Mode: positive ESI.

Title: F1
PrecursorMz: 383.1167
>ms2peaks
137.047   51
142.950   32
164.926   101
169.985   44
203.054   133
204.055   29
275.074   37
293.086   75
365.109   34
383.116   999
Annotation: Neutral losses: C6H12O6 to 203.054. Formula: undetermined. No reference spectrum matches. RT = 15 s

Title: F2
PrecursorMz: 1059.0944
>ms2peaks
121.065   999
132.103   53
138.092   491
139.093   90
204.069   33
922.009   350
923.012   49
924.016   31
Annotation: Fragments with one fitting formula: 138.092 C8H12NO+, 132.103 C6H14NO2+, 121.065 C8H9O+. Formula: undetermined. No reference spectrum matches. RT = 25 s

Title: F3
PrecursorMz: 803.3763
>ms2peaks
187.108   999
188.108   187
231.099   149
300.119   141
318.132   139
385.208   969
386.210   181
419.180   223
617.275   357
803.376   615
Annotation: Formula: undetermined. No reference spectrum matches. RT = 143 s

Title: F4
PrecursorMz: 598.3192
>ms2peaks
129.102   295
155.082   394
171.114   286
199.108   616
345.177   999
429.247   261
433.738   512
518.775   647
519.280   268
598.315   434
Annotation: Ion formula probably C26H44N7O9+. This spectrum alone may not be enough to confirm it. (p = 0.65). RT = 163 s.
Peak formulas, by exact mass: 129.102 = C6H13N2O+ | 155.082 = C7H11N2O2+ | 171.114 = C8H15N2O2+ | 199.108 = C9H15N2O3+ | 345.177 = C14H25N4O6+ | 429.247 = C18H33N6O6+ | 519.280 = C21H39N6O9+ | 598.315 = C26H44N7O9+ (precursor)

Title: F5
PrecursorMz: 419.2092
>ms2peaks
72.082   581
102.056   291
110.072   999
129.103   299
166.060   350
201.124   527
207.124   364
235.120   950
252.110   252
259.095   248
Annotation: Fragments with one fitting formula: 129.103 C6H13N2O+, 110.072 C5H8N3+, 102.056 C4H8NO2+, 72.082 C4H10N+. Formula: undetermined. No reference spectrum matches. RT = 166 s

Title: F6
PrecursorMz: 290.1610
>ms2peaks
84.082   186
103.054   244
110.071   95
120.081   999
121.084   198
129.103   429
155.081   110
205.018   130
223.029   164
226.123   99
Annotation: Fragments with one fitting formula: 129.103 C6H13N2O+, 103.054 C8H7+. Tentative formulas, best first: C14H20N5O2+ (score 0.10, explains 45%). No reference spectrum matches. RT = 171 s

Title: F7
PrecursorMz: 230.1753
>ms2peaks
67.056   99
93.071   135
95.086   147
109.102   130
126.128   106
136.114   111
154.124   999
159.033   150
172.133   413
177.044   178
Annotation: C12H24NO3+; most likely C12H23NO3 as [M+H]+. No structure assigned. (p = 0.89). RT = 176 s.
Peak formulas, by exact mass: 95.086 = C7H11+ | 109.102 = C8H13+ | 126.128 = C8H16N+ | 154.124 = C9H16NO+ | 172.133 = C9H18NO2+

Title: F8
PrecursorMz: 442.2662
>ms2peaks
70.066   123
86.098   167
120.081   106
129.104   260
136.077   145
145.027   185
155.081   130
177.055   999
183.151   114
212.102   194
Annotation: C20H36N5O6+; most likely C20H35N5O6 as [M+H]+. No structure assigned. Likely class: Polypeptides. A better scan would help confirm this. (p = 0.83). RT = 177 s.
Peak formulas, by exact mass: 70.066 = C4H8N+ | 120.081 = C8H10N+ | 136.077 = C8H10NO+ | 155.081 = C5H9N5O+• | 177.055 = C10H9O3+

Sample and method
Source: Acinonyx jubatus
Acquired on: maXis
Health: unhealthy
Time: Day 9
Method: C18 positive ESI maXis
Material: feces
Dataset: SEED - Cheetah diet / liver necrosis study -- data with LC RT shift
